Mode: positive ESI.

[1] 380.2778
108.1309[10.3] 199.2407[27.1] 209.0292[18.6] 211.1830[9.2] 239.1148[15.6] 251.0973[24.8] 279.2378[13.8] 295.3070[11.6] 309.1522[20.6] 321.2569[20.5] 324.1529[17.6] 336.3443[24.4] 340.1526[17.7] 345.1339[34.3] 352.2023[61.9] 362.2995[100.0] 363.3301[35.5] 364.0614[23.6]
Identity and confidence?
Best ion formula, uncertain: C22H38NO4+. tR 83.9 min.

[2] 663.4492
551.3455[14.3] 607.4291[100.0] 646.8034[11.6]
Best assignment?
Ion formula C42H64O4P+; adduct and structure open. A better scan would help confirm this. tR 84.7 min.

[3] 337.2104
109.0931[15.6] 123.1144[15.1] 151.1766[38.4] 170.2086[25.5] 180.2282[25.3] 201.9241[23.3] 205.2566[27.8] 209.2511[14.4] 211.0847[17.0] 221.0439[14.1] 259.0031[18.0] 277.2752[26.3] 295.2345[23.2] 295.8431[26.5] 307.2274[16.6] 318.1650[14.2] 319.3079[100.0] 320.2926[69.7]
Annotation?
Best ion formula, uncertain: C18H29N2O4+. tR 83.8 min.

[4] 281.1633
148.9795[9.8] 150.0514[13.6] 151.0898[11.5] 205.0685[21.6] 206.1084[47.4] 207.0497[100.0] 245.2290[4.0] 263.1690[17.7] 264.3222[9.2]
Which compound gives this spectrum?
Best ion formula, uncertain: C18H21N2O+. A better scan would help confirm this. Some main peaks are unassigned, so the spectrum may be mixed. tR 83.5 min.

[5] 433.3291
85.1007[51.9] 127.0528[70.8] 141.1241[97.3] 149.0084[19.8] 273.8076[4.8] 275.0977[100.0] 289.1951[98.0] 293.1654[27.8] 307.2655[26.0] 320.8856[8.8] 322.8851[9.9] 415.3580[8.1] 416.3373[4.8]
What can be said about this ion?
Best ion formula, uncertain: C27H45O4+. A better scan would help confirm this. Some main peaks are unassigned, so the spectrum may be mixed. tR 81.0 min.

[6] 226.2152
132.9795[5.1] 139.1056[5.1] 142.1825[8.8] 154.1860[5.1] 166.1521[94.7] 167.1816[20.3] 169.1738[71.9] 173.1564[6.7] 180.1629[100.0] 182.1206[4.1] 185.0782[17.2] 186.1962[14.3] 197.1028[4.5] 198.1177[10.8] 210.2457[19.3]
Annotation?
Best ion formula, uncertain: C14H28NO+. This ion alone may not settle the call. tR 81.9 min.

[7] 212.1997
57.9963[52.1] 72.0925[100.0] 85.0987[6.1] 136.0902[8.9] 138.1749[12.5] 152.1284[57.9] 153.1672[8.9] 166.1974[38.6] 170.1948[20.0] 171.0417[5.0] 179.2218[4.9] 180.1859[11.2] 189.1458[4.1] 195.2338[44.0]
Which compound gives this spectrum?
Ion formula C13H26NO+; adduct and structure open. tR 83.1 min.

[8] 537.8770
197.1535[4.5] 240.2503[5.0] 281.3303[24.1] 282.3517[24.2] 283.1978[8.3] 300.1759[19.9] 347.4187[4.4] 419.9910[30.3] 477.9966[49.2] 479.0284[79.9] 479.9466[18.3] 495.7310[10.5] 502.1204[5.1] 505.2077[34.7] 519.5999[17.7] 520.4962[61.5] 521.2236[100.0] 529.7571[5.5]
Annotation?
Reads as inorganic or metal-containing ion. A better scan would help confirm this. tR 80.5 min.

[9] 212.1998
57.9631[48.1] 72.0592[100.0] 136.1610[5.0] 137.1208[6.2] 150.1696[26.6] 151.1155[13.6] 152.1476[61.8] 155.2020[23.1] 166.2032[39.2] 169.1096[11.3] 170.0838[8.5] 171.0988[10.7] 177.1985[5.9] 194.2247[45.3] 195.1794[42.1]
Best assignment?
Best ion formula, uncertain: C13H26NO+. Some main peaks are unassigned, so the spectrum may be mixed. tR 81.0 min.

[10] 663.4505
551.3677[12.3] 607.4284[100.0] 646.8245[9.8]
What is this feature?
Ion formula C42H64O4P+; adduct and structure open. A better scan would help confirm this. tR 82.5 min.

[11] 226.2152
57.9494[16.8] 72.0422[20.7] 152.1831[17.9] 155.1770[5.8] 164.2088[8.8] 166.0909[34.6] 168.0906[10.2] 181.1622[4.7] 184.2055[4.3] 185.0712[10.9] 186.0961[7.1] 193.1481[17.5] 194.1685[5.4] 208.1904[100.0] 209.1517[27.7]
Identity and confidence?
Best ion formula, uncertain: C14H28NO+. This ion alone may not settle the call. Some main peaks are unassigned, so the spectrum may be mixed. tR 80.8 min.

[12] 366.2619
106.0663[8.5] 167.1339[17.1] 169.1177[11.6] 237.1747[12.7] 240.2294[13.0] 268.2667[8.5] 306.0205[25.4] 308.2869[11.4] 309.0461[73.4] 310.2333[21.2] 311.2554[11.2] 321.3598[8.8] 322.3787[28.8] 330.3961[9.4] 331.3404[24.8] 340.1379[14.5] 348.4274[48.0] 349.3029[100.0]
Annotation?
Best ion formula, uncertain: C21H36NO4+. A better scan would help confirm this. Some main peaks are unassigned, so the spectrum may be mixed. tR 82.8 min.

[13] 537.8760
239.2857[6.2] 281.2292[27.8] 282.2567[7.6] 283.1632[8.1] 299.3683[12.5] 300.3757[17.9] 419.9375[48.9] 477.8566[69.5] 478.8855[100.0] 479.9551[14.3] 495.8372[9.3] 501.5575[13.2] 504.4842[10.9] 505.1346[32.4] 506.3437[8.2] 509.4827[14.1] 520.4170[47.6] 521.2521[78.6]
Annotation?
Reads as inorganic or metal-containing ion. A better scan would help confirm this. tR 81.6 min.

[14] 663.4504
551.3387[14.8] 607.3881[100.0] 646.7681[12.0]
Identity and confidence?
Likely Tris(2,4-di-tert-butylphenyl)phosphate, CC(C)(C)c1ccc(OP(=O)(Oc2ccc(C(C)(C)C)cc2C(C)(C)C)Oc2ccc(C(C)(C)C)cc2C(C)(C)C)c(C(C)(C)C)c1 (C42H63O4P, [M+H]+). A better scan would help confirm this. tR 83.6 min.
Possible structures for C42H63O4P [M+H]+ (probability): 0.74 Tris(2,4-di-tert-butylphenyl)phosphate, CC(C)(C)c1ccc(OP(=O)(Oc2ccc(C(C)(C)C)cc2C(C)(C)C)Oc2ccc(C(C)(C)C)cc2C(C)(C)C)c(C(C)(C)C)c1; 0.04 tris(3,5-ditert-butylphenyl) phosphate, CC(C)(C)c1cc(OP(=O)(Oc2cc(C(C)(C)C)cc(C(C)(C)C)c2)Oc2cc(C(C)(C)C)cc(C(C)(C)C)c2)cc(C(C)(C)C)c1; 0.22 other
Peaks: 607.3881 C38H56O4P+ (loss of C4H8)

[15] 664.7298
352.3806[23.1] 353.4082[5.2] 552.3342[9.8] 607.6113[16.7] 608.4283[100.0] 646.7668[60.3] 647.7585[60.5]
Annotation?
Reads as inorganic or metal-containing ion. tR 84.6 min.

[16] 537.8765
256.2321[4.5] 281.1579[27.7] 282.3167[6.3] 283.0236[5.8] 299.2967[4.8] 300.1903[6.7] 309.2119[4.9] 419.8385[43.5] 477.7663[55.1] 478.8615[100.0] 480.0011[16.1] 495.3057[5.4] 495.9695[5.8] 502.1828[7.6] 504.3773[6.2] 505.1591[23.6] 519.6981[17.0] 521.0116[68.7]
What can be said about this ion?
Reads as inorganic or metal-containing ion. A better scan would help confirm this. tR 83.8 min.

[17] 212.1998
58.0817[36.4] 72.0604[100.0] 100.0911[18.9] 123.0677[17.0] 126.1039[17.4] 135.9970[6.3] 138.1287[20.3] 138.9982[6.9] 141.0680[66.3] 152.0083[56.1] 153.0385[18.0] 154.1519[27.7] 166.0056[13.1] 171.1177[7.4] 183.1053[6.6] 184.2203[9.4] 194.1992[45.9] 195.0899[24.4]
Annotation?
Best ion formula, uncertain: C13H26NO+. Some main peaks are unassigned, so the spectrum may be mixed. tR 82.0 min.

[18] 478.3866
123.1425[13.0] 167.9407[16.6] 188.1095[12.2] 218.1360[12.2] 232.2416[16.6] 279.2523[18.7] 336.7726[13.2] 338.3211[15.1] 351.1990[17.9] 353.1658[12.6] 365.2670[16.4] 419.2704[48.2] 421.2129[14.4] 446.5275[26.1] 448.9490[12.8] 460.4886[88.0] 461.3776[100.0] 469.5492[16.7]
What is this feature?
Best ion formula, uncertain: C29H52NO4+. Some main peaks are unassigned, so the spectrum may be mixed. tR 81.2 min.

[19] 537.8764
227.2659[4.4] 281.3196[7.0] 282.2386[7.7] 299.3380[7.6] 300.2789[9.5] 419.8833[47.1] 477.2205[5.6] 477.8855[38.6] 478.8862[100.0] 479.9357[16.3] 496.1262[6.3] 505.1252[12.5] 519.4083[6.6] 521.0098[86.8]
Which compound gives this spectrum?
Reads as inorganic or metal-containing ion. A better scan would help confirm this. tR 82.7 min.

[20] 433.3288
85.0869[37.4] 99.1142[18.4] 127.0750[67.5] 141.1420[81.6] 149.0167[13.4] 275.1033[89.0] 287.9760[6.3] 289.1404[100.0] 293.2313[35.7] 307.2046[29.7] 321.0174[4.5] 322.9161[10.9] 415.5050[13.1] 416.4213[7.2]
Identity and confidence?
Best ion formula, uncertain: C27H45O4+. Some main peaks are unassigned, so the spectrum may be mixed. tR 83.1 min.

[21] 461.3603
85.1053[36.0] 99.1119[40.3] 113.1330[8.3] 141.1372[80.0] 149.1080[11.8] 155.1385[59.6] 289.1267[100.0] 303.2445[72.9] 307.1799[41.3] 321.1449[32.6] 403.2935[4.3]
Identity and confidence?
Best ion formula, uncertain: C29H49O4+. This ion alone may not settle the call. Some main peaks are unassigned, so the spectrum may be mixed. tR 84.0 min.

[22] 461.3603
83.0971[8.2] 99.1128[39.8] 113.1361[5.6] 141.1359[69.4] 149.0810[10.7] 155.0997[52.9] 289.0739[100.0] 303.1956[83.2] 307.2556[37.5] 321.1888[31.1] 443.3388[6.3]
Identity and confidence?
Best ion formula, uncertain: C29H49O4+. This ion alone may not settle the call. Some main peaks are unassigned, so the spectrum may be mixed. tR 81.9 min.

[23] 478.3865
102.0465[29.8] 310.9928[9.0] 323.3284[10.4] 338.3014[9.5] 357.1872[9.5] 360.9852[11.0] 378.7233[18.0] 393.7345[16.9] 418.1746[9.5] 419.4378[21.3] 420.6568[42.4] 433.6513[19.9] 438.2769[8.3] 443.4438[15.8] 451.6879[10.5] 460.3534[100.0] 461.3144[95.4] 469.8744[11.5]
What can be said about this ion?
Best ion formula, uncertain: C29H52NO4+. tR 83.4 min.

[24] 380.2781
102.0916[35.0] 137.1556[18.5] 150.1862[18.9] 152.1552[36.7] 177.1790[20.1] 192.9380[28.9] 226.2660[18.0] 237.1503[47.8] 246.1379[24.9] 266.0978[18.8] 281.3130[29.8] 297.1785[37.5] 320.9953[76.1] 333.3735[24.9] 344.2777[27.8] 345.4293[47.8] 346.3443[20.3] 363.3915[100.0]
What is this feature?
Best ion formula, uncertain: C22H38NO4+. tR 82.9 min.

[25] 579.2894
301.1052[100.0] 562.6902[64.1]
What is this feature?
Best ion formula, uncertain: C32H44NaO8+. A better scan would help confirm this. tR 82.8 min.
Peaks: 301.1052 C17H17O5+

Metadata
Species: Homo sapiens
Mass spectrometer: LTQ Orbitrap Velos
Run details: treatment: mock infection; time: 48 h; material: primary human microvascular endothelial cells; method: lipidomics, positive mode, HSS T3 column, LTQ Orbitrap Velos; extract: MPLEx chloroform phase (lipids)
Title: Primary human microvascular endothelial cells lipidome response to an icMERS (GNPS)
